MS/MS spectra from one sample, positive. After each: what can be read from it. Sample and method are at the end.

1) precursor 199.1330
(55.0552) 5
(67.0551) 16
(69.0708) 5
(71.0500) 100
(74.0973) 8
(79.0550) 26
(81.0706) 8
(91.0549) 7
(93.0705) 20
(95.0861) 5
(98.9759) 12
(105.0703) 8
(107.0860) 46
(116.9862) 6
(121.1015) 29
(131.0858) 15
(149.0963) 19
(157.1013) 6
C11H19O3+; most likely C11H18O3 as [M+H]+. No structure assigned. Collision energy 27.5.
Peaks:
  55.0552 C4H7+
  67.0551 C5H7+
  69.0708 C5H9+
  71.0500 C4H7O+
  79.0550 C6H7+
  81.0706 C6H9+
  91.0549 C7H7+
  93.0705 C7H9+
  95.0861 C7H11+
  105.0703 C8H9+
  107.0860 C8H11+
  121.1015 C9H13+
  131.0858 C10H11+
  149.0963 C10H13O+

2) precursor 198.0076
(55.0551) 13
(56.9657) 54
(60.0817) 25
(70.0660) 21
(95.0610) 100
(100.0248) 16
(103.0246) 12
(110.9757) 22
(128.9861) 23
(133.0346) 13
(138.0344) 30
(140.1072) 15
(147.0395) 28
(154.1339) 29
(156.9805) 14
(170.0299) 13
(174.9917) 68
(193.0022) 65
No confident formula. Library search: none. Collision energy 27.5.

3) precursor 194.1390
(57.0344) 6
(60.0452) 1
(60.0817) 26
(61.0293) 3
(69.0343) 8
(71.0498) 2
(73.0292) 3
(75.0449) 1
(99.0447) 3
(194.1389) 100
C8H20NO4+; most likely C8H20NO4 as [M]+. No structure assigned. Class: Organonitrogen compounds. Collision energy 27.5.
Peaks:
  57.0344 C3H5O+
  60.0452 C2H6NO+
  60.0817 C3H10N+
  61.0293 C2H5O2+
  69.0343 C4H5O+
  71.0498 C4H7O+
  73.0292 C3H5O2+
  75.0449 C3H7O2+
  99.0447 C5H7O2+
  194.1389 C8H20NO4+ precursor
Ranked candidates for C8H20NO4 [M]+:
  C[N+](C)(C)CC(O)C(O)C(O)CO (in silico) 0.20
  something else 0.80

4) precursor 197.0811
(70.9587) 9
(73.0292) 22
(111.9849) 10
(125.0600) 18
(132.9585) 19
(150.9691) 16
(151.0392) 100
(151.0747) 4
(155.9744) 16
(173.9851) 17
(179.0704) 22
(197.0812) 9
[M+H]+ of C10H12O4; best candidate, uncertain: beta-Hydroxypropiovanillone, COc1cc(C(=O)CCO)ccc1O. Class: Organooxygen compounds. Collision energy 27.5.
Peaks:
  73.0292 C3H5O2+
  125.0600 C7H9O2+
  151.0392 C8H7O3+
  179.0704 C10H11O3+
  197.0812 C10H13O4+ precursor
Ranked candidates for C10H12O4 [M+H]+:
  beta-Hydroxypropiovanillone, COc1cc(C(=O)CCO)ccc1O 0.62
  something else 0.38

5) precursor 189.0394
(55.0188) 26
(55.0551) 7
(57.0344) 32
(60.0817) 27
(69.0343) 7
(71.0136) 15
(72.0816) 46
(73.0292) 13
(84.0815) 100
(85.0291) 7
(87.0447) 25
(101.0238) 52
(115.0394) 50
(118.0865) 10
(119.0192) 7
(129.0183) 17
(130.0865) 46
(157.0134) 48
Neutral losses: CH4O to 157.0134, C2H4O2 to 129.0183, C2H2O3 to 115.0394. Small ions: 157.0134 C6H5O5+, 115.0394 C5H7O3+, 101.0238 C4H5O3+, 87.0447 C4H7O2+, 85.0291 C4H5O2+. No confident formula. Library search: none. Collision energy 27.5.

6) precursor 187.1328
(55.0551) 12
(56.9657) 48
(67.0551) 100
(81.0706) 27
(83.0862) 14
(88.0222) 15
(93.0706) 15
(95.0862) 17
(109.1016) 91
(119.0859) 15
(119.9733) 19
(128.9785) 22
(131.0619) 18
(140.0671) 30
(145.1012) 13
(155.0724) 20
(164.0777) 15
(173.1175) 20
C10H19O3+; most likely C10H18O3 as [M+H]+. No structure assigned. Collision energy 27.5.
Peaks:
  55.0551 C4H7+
  67.0551 C5H7+
  81.0706 C6H9+
  83.0862 C6H11+
  93.0706 C7H9+
  95.0862 C7H11+
  109.1016 C8H13+
  119.0859 C9H11+
  173.1175 C9H17O3+
Ranked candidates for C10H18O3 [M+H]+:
  Methyl 9-oxononanoate, COC(=O)CCCCCCCC=O 0.06
  methyl 2-formyloctanoate, CCCCCCC(C=O)C(=O)OC 0.04
  something else 0.90

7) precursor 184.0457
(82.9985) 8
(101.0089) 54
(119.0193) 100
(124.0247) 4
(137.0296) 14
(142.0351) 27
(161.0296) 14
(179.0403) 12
Likely magnesium adduct ion: MgC6H10NO4+. Collision energy 27.5.

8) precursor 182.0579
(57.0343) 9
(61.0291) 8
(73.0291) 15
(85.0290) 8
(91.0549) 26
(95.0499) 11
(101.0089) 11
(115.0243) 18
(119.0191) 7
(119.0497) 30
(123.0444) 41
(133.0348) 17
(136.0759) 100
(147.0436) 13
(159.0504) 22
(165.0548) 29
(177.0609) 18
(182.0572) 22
Small ions: 123.0444 C7H7O2+, 91.0549 C7H7+, 85.0290 C4H5O2+, 73.0291 C3H5O2+, 61.0291 C2H5O2+. Often a marker: 91.0549 (benzyl or tropylium); isomers are possible. No confident formula. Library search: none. Collision energy 27.5.

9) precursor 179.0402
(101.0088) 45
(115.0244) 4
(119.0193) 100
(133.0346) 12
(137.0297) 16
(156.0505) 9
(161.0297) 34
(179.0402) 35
Neutral losses: H2O to 161.0297, C2H2O to 137.0297, CH2O2 to 133.0346, C2H4O2 to 119.0193. No confident formula. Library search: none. Collision energy 27.5.

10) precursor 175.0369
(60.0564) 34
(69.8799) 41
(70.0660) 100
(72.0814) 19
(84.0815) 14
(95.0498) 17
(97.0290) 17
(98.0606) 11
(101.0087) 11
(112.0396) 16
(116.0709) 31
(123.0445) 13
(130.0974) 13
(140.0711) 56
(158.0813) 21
Small ions: 123.0445 C7H7O2+, 112.0396 C5H6NO2+, 98.0606 C5H8NO+, 97.0290 C5H5O2+, 95.0498 C6H7O+. No confident formula. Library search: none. Collision energy 27.5.

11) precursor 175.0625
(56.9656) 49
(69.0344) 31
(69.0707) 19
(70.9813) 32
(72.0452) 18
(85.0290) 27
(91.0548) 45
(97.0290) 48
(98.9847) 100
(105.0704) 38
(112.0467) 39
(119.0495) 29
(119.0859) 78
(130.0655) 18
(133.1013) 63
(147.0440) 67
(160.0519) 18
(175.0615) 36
Small ions: 130.0655 C9H8N+, 105.0704 C8H9+, 97.0290 C5H5O2+, 85.0290 C4H5O2+. Often a marker: 130.0655 (indole methylene); isomers are possible. No confident formula. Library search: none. Collision energy 27.5.

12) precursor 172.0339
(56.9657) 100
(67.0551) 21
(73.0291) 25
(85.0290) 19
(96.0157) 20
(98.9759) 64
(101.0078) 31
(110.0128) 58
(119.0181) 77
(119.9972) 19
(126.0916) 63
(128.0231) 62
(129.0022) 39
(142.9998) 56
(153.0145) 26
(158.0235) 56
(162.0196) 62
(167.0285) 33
No confident formula. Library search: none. Collision energy 27.5.

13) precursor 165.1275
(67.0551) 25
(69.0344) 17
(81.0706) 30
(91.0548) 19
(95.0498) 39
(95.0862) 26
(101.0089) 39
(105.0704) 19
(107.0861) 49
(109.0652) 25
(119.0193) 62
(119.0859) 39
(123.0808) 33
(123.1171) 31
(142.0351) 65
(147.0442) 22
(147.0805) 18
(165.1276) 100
Ion formula C11H17O+; adduct and structure open. Collision energy 27.5.
Peaks:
  67.0551 C5H7+
  69.0344 C4H5O+
  81.0706 C6H9+
  91.0548 C7H7+
  95.0498 C6H7O+
  95.0862 C7H11+
  105.0704 C8H9+
  107.0861 C8H11+
  109.0652 C7H9O+
  119.0859 C9H11+
  123.0808 C8H11O+
  123.1171 C9H15+
  165.1276 C11H17O+ precursor

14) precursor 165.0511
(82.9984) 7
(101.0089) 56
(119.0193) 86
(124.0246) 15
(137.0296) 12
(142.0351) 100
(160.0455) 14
Likely magnesium adduct ion: MgC6H9N2O2+. Collision energy 27.5.

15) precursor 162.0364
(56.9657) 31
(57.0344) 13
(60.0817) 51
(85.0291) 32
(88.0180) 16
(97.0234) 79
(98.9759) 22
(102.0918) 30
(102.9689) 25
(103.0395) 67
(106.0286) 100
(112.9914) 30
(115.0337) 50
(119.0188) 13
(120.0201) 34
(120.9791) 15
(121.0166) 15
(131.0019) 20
Small ions: 103.0395 C4H7O3+, 85.0291 C4H5O2+. Often a marker: 85.0291 (the acylcarnitine marker); isomers are possible. No confident formula. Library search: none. Collision energy 27.5.

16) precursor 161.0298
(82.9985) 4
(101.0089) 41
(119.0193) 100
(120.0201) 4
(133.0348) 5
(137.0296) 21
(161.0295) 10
Likely magnesium adduct ion: MgC4H9O5+. Collision energy 27.5.

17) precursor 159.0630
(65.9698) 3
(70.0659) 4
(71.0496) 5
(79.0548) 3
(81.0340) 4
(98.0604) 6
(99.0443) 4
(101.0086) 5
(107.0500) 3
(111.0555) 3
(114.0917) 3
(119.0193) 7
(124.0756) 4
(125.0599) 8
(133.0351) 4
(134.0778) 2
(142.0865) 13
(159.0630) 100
Small ions: 111.0555 C5H7N2O+. No confident formula. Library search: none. Collision energy 27.5.

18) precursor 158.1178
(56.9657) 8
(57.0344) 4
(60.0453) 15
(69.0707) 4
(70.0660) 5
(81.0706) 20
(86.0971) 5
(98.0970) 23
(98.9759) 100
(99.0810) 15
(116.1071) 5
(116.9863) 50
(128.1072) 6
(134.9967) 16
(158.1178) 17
C8H16NO2+; most likely C8H15NO2 as [M+H]+. No structure assigned. Some main peaks are unassigned, so the spectrum may be mixed. Collision energy 27.5.

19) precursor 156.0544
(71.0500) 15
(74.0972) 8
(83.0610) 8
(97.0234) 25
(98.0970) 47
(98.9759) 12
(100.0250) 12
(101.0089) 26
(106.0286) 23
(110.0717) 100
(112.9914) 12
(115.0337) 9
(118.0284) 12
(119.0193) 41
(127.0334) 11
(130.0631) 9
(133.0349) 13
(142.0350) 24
Small ions: 83.0610 C4H7N2+. No confident formula. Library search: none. Collision energy 27.5.

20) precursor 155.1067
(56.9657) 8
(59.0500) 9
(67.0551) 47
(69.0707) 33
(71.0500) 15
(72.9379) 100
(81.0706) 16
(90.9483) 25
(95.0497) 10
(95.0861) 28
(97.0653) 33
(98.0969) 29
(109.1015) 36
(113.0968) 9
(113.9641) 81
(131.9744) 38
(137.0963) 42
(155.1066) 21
C9H15O2+; most likely C9H14O2 as [M+H]+. No structure assigned. Collision energy 27.5.

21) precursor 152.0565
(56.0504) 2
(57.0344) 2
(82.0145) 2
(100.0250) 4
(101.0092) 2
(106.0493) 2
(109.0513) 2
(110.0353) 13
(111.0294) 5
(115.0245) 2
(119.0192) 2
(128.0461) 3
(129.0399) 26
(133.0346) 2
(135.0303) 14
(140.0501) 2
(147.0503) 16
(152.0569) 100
Best ion formula, uncertain: C5H6N5O+. Collision energy 27.5.

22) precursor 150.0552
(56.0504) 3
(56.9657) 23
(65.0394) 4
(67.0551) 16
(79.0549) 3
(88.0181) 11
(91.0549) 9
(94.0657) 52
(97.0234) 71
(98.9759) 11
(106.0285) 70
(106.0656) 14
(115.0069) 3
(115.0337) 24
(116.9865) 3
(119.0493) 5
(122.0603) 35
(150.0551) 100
Ion formula C8H8NO2+; adduct and structure open. Collision energy 27.5.
Peaks:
  65.0394 C5H5+
  67.0551 C5H7+
  79.0549 C6H7+
  91.0549 C7H7+
  94.0657 C6H8N+
  106.0285 C6H4NO+
  106.0656 C7H8N+
  122.0603 C7H8NO+
  150.0551 C8H8NO2+ precursor
Ranked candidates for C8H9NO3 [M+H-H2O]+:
  Pyridoxal, Cc1ncc(CO)c(C=O)c1O 0.26
  something else 0.74

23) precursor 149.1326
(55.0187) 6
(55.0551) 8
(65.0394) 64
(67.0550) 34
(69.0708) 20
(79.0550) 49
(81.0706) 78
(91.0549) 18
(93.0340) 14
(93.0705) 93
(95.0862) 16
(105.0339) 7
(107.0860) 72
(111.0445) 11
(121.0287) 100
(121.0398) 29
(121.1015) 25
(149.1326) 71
Ion formula C11H17+; adduct and structure open. Collision energy 27.5.
Peaks:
  55.0551 C4H7+
  65.0394 C5H5+
  67.0550 C5H7+
  69.0708 C5H9+
  79.0550 C6H7+
  81.0706 C6H9+
  91.0549 C7H7+
  93.0705 C7H9+
  95.0862 C7H11+
  107.0860 C8H11+
  121.1015 C9H13+
  149.1326 C11H17+ precursor

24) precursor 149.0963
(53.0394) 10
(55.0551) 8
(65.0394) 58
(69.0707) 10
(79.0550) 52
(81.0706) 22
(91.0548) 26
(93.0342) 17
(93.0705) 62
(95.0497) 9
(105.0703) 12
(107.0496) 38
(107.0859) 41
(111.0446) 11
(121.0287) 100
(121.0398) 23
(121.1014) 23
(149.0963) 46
Ion formula C10H13O+; adduct and structure open. Collision energy 27.5.
Peaks:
  53.0394 C4H5+
  55.0551 C4H7+
  65.0394 C5H5+
  69.0707 C5H9+
  79.0550 C6H7+
  81.0706 C6H9+
  91.0548 C7H7+
  93.0342 C6H5O+
  93.0705 C7H9+
  95.0497 C6H7O+
  105.0703 C8H9+
  107.0496 C7H7O+
  107.0859 C8H11+
  121.1014 C9H13+
  149.0963 C10H13O+ precursor

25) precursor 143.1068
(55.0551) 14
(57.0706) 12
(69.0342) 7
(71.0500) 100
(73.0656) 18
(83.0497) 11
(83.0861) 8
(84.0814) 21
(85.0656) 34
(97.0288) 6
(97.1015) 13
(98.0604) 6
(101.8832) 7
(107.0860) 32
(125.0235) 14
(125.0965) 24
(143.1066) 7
Neutral losses: H2O to 125.0965, 2 H2O to 107.0860, CH2O2 to 97.1015. Small ions: 125.0965 C8H13O+, 98.0604 C5H8NO+, 97.1015 C7H13+, 85.0656 C5H9O+, 84.0814 C5H10N+, 83.0861 C6H11+, 83.0497 C5H7O+, 69.0342 C4H5O+. Often a marker: 84.0814 (lysine or pipecolate immonium); isomers are possible. No confident formula. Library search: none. Collision energy 27.5.

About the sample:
Species named by the depositors: Calystegia hederacea
Instrument: Q Exactive
Study: Reference metabolome of Calystegia hederacea, several tissues, redundant spectra removed
